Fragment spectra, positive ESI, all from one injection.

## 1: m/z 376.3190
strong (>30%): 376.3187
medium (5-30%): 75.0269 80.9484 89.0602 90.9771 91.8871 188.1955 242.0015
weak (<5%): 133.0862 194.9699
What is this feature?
Small ions: 133.0862 C6H13O3+, 89.0602 C4H9O2+. Commonly read as 133.0862 (polyethylene glycol unit), 89.0602 (polyethylene glycol unit), though other structures fit. No formula scored well. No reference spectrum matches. Retention 6.7 min.

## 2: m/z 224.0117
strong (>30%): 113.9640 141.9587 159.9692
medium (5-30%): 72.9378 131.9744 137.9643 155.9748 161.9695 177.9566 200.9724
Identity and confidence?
Likely inorganic or metal-containing ion. (p = 0.80). Retention 5.2 min.

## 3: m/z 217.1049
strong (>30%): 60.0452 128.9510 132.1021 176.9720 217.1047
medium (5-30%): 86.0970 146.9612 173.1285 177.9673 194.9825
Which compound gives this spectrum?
Likely inorganic or metal-containing ion. A better scan would help confirm this. (p = 0.78). Retention 0.6 min.

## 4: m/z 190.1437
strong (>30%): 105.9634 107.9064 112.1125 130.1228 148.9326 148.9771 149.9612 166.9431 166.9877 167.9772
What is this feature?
Ion C9H20NO3+, likely [M+H]+ of C9H19NO3; structure open. Much of the strong signal is not assigned to this ion. Retention 1.9 min.

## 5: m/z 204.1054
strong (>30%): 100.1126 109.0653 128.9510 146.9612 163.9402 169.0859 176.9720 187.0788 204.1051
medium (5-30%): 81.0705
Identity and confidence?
Ion formula C9H18NO2S+; adduct and structure open. A better scan would help confirm this. Much of the strong signal is not assigned to this ion. Retention 2.8 min.

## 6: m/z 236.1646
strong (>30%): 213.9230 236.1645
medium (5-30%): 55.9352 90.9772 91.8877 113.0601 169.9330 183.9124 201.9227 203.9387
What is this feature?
Tentative composition C14H22NO2+. Possibly formed in the source. Much of the strong signal is not assigned to this ion. Retention 2.2 min.

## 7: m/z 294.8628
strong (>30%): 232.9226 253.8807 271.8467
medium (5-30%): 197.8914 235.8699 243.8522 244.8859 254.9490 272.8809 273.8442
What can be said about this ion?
Likely inorganic or metal-containing ion. (p = 0.80). Retention 8.5 min.

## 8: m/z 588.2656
strong (>30%): 193.0860 [C11H13O3+] 211.0965 [C11H15O4+]
medium (5-30%): 86.0970 131.0494 [C9H7O+] 163.0753 [C10H11O2+] 167.0703 [C9H11O3+] 179.0703 [C10H11O3+] 212.0996
weak (<5%): 105.0702 [C8H9+] 194.0892
Best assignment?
Tentatively COc1cc(C(O)C(CO)Oc2c(OC)cc(CCCO)cc2OC)ccc1OC1OC(CO)C(O)C(O)C1O or a related isomer (C27H38O13, [M+NH4]+). Likely class: Lignan glycosides. (p = 0.52). Retention 2.7 min.

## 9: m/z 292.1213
strong (>30%): 99.0446 [C5H7O2+] 99.0810 [C6H11O+] 107.0860 [C8H11+] 122.0273 [C3H8NO2S+] 135.0804 [C9H11O+] 171.1016 [C9H15O3+] 203.0739 [C9H15O3S+ (loss of C3H7NO2)] 229.0749
medium (5-30%): 153.0912 [C9H13O2+] 247.0856
Identity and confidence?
Ion C12H22NO5S+, likely [M+H]+ of C12H21NO5S; structure open. Likely class: Carboxylic acids and derivatives. (p = 0.83). Retention 3.3 min.

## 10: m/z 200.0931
strong (>30%): 66.0346 [C4H4N+] 118.0402 [C6H4N3+ (loss of C4H6N2)] 136.0506 159.0666 [C8H7N4+ (loss of C2H3N)] 160.0745 [C8H8N4+•] 161.0823 [C8H9N4+ (loss of C2HN)] 200.0931 [precursor]
medium (5-30%): 90.9772 120.0561 [C6H6N3+ (loss of C4H4N2)] 179.0929
What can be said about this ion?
Tentative composition C10H10N5+. Another ion of the same compound would help confirm this. (p = 0.68). Retention 7.4 min.

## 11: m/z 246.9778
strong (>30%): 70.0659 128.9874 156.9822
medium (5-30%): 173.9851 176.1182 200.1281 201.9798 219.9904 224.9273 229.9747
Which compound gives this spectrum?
No formula scored well. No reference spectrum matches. Retention 0.4 min.

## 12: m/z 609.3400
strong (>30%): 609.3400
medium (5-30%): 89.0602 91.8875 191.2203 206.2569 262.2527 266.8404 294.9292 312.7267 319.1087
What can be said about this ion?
Ion formula C34H50NaO8+; adduct and structure open. Another ion of the same compound would help confirm this. Retention 6.1 min.

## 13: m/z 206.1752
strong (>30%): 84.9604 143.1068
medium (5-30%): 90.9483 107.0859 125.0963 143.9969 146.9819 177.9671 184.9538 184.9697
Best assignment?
Tentative composition C10H24NO3+. Much of the strong signal is not assigned to this ion. Retention 0.9 min.

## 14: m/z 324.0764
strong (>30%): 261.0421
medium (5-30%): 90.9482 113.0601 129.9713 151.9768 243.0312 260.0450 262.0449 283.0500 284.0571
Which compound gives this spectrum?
Small ions: 113.0601 C6H9O2+. No formula scored well. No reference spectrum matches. Retention 3.1 min.

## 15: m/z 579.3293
strong (>30%): 180.9897 [C4H6O6P+] 235.0003 [C7H8O7P+] 262.9951 [C8H8O8P+]
medium (5-30%): 152.9949 [C3H6O5P+] 162.9791 [C4H4O5P+] 216.9899 [C7H6O6P+] 219.0053 [C7H8O6P+] 237.0525 [C8H14O6P+] 244.9849 [C8H6O7P+] 319.0573
Which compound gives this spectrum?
Tentative composition C28H52O10P+. (p = 0.67). Retention 6.8 min.

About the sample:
Source: Homo sapiens
Mass spectrometer: Q Exactive
Study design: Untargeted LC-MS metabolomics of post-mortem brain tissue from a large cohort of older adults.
Material: brain tissue
Title: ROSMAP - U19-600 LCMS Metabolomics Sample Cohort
